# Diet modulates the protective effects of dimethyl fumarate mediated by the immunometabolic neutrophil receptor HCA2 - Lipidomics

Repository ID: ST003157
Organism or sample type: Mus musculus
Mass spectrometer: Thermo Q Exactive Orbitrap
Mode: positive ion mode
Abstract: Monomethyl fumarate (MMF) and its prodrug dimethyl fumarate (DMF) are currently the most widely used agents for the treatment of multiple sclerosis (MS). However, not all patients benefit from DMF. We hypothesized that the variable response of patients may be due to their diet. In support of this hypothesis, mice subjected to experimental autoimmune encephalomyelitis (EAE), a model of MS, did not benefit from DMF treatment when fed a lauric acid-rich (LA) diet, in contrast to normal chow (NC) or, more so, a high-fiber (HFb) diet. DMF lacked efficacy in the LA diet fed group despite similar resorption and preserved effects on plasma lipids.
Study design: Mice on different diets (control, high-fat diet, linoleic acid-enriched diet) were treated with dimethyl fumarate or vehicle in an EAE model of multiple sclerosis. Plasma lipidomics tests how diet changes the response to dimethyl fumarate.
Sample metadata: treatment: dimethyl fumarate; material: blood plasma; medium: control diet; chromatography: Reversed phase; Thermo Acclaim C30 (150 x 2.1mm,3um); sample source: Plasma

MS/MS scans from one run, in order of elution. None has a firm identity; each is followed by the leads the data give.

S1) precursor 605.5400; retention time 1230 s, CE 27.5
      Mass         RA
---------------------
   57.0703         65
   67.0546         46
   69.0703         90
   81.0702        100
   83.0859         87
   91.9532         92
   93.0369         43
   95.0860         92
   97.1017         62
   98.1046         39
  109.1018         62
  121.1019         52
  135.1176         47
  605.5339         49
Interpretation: By mass alone: 135.1176 C10H15+, 121.1019 C9H13+, 109.1018 C8H13+, 97.1017 C7H13+, 95.0860 C7H11+, 83.0859 C6H11+, 81.0702 C6H9+, 69.0703 C5H9+, 67.0546 C5H7+, 57.0703 C4H9+. No formula scored well. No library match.

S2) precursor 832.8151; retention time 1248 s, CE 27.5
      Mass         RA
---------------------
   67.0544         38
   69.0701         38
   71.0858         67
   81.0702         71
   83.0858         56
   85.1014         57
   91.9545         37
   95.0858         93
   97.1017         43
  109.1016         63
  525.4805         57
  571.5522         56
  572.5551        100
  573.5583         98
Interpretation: By mass alone: 109.1016 C8H13+, 97.1017 C7H13+, 95.0858 C7H11+, 85.1014 C6H13+, 83.0858 C6H11+, 81.0702 C6H9+, 71.0858 C5H11+, 69.0701 C5H9+, 67.0544 C5H7+. No formula scored well. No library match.

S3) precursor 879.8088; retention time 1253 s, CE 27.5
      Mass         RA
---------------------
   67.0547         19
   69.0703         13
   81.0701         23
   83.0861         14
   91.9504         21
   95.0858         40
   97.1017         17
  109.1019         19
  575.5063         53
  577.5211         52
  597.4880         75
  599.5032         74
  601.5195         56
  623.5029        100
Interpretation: Ion formula C54H107N2O6+; adduct and structure open. This ion alone may not settle the call. The spectrum may be mixed.
Peak formulas, by exact mass: 67.0547 C5H7+; 69.0703 C5H9+; 81.0701 C6H9+; 83.0861 C6H11+; 95.0858 C7H11+; 97.1017 C7H13+; 109.1019 C8H13+; 597.4880 C34H65N2O6+; 599.5032 C34H67N2O6+; 601.5195 C34H69N2O6+

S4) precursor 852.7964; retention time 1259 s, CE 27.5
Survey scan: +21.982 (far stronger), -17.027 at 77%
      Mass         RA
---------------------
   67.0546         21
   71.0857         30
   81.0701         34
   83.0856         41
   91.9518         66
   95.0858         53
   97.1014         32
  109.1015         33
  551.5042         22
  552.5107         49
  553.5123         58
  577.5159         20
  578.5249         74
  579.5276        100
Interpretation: Best ion formula, uncertain: C53H106NO6+.
Peak formulas, by exact mass: 67.0546 C5H7+; 71.0857 C5H11+; 81.0701 C6H9+; 83.0856 C6H11+; 95.0858 C7H11+; 97.1014 C7H13+; 109.1015 C8H13+; 551.5042 C35H67O4+

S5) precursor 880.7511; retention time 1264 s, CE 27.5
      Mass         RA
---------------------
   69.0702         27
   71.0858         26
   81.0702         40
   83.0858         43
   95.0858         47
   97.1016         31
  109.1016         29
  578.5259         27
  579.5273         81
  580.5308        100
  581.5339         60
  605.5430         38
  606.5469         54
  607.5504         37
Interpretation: Best ion formula, uncertain: C55H100NaO6+. The selected precursor is its M+1 isotope peak. The spectrum may be mixed.

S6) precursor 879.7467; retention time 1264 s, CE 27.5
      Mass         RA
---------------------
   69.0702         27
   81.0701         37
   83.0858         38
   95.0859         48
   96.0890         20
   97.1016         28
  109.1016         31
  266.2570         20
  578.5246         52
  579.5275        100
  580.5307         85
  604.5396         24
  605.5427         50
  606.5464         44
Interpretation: Best ion formula, uncertain: C55H100NaO6+. This scan alone may not settle the call.
Peak formulas, by exact mass: 69.0702 C5H9+; 81.0701 C6H9+; 83.0858 C6H11+; 95.0859 C7H11+; 97.1016 C7H13+; 109.1016 C8H13+

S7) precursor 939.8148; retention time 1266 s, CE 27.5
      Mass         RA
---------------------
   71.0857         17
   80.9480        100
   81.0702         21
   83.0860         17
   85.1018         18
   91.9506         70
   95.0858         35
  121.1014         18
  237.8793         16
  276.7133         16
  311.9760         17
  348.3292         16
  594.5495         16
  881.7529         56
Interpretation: Best ion formula, uncertain: C59H107N2O6+. This ion alone may not settle the call. The spectrum may be mixed.

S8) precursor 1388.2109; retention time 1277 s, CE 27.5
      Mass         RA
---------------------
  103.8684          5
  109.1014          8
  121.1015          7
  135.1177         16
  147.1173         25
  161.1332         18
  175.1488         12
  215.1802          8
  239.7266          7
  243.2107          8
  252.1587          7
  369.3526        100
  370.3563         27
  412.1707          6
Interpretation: By mass alone: 161.1332 C12H17+, 147.1173 C11H15+, 135.1177 C10H15+, 121.1015 C9H13+, 109.1014 C8H13+. No formula scored well. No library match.

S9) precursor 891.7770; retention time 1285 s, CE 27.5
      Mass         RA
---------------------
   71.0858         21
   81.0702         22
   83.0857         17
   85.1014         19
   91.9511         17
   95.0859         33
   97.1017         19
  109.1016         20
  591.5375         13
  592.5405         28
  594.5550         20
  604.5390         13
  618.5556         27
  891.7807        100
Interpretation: By mass alone: 109.1016 C8H13+, 97.1017 C7H13+, 95.0859 C7H11+, 85.1014 C6H13+, 83.0857 C6H11+, 81.0702 C6H9+, 71.0858 C5H11+. No formula scored well. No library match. The spectrum may be mixed.

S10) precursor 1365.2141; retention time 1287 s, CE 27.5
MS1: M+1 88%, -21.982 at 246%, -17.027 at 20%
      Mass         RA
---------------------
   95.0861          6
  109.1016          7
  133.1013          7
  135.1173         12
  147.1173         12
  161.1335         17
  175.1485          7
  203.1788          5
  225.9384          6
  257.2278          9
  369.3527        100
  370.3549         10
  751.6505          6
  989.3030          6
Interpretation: By mass alone: 161.1335 C12H17+, 147.1173 C11H15+, 135.1173 C10H15+, 133.1013 C10H13+, 109.1016 C8H13+, 95.0861 C7H11+. No formula scored well. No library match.

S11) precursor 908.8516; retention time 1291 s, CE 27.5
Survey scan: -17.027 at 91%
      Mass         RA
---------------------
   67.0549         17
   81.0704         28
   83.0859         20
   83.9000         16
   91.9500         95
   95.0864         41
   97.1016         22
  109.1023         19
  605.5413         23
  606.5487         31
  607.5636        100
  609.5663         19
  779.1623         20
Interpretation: By mass alone: 109.1023 C8H13+, 97.1016 C7H13+, 95.0864 C7H11+, 83.0859 C6H11+, 81.0704 C6H9+, 67.0549 C5H7+. No formula scored well. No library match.

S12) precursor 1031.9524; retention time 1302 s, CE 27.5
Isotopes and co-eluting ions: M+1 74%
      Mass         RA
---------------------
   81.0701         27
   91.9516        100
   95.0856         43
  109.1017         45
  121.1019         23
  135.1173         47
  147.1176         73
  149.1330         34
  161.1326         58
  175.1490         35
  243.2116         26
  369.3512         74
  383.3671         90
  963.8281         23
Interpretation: By mass alone: 161.1326 C12H17+, 149.1330 C11H17+, 147.1176 C11H15+, 135.1173 C10H15+, 121.1019 C9H13+, 109.1017 C8H13+, 95.0856 C7H11+, 81.0701 C6H9+. No formula scored well. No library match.

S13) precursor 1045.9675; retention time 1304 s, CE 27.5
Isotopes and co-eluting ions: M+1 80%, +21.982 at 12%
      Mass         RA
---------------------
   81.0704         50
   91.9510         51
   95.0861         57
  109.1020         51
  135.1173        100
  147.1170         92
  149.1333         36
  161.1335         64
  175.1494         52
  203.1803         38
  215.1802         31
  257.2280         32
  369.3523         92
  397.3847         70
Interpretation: By mass alone: 161.1335 C12H17+, 149.1333 C11H17+, 147.1170 C11H15+, 135.1173 C10H15+, 109.1020 C8H13+, 95.0861 C7H11+, 81.0704 C6H9+. No formula scored well. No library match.

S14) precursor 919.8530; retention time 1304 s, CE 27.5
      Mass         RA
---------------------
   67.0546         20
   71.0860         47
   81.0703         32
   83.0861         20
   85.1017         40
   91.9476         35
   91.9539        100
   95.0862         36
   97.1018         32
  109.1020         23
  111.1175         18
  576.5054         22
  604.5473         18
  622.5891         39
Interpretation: Ion formula C58H112NO6+; adduct and structure open. Class: Glycerolipids. The selected precursor is its M+1 isotope peak. The spectrum may be mixed.

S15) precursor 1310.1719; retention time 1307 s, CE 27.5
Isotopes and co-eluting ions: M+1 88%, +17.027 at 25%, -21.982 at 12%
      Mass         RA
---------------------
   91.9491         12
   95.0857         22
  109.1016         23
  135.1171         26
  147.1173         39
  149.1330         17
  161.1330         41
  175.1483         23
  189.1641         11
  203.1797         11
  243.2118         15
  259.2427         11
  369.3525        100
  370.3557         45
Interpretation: By mass alone: 161.1330 C12H17+, 149.1330 C11H17+, 147.1173 C11H15+, 135.1171 C10H15+, 109.1016 C8H13+, 95.0857 C7H11+. No formula scored well. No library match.

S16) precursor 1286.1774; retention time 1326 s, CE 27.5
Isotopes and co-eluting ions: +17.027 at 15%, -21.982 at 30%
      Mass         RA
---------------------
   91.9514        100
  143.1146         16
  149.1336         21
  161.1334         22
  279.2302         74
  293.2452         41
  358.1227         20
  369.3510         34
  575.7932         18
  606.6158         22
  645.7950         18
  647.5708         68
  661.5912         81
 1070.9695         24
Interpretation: By mass alone: 161.1334 C12H17+, 149.1336 C11H17+. No formula scored well. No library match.

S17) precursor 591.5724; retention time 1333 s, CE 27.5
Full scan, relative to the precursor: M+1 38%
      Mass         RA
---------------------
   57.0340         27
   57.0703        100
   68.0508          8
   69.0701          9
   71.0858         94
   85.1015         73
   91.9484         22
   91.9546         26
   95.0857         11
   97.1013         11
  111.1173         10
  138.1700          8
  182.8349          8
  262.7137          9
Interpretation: Tentative formulas, best first: C39H75O3+ (66% of fragment height). If C39H75O3+: main product ions: 111.1173 C8H15+, 97.1013 C7H13+, 95.0857 C7H11+, 85.1015 C6H13+, 71.0858 C5H11+, 69.0701 C5H9+, 57.0703 C4H9+, 57.0340 C3H5O+. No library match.

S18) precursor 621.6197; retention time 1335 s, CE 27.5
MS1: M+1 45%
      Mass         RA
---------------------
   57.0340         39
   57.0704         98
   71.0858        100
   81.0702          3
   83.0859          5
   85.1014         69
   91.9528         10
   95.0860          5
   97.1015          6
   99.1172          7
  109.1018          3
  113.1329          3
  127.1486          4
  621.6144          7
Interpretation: Tentative formulas, best first: C41H81O3+ (90% of fragment height). The first would be C41H80O3 as [M+H]+. If C41H81O3+: main product ions: 99.1172 C7H15+, 97.1015 C7H13+, 95.0860 C7H11+, 85.1014 C6H13+, 83.0859 C6H11+, 71.0858 C5H11+, 57.0704 C4H9+, 57.0340 C3H5O+. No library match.

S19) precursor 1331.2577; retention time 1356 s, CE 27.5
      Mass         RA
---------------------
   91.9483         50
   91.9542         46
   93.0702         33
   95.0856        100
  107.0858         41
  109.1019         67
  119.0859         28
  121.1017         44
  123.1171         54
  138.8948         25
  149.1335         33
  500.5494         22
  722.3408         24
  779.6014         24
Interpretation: By mass alone: 149.1335 C11H17+, 123.1171 C9H15+, 121.1017 C9H13+, 119.0859 C9H11+, 109.1019 C8H13+, 107.0858 C8H11+, 95.0856 C7H11+, 93.0702 C7H9+. No formula scored well. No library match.

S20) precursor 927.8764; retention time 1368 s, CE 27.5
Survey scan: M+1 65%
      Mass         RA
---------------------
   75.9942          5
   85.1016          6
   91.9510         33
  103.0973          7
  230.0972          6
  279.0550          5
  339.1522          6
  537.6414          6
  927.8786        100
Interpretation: By mass alone: 103.0973 C3H11N4+, 85.1016 C6H13+. No formula scored well. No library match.

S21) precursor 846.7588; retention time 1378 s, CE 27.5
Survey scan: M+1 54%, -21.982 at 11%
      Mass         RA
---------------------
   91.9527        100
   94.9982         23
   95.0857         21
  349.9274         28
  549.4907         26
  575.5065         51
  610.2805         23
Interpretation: Best ion formula, uncertain: C53H100NO6+. The call may need more than this one scan. Some main peaks are unassigned, so the spectrum may be mixed.

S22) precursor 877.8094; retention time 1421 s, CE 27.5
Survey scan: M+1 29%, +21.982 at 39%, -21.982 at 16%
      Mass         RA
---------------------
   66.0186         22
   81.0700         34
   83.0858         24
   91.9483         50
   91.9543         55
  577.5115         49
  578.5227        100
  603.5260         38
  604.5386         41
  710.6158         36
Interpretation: Best ion formula, uncertain: C55H106NO6+. The selected precursor is its M+1 isotope peak.

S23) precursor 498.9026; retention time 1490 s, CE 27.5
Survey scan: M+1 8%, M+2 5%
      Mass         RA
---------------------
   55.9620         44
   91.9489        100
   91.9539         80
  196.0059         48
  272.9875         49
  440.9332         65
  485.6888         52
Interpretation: Likely inorganic or metal-containing ion.
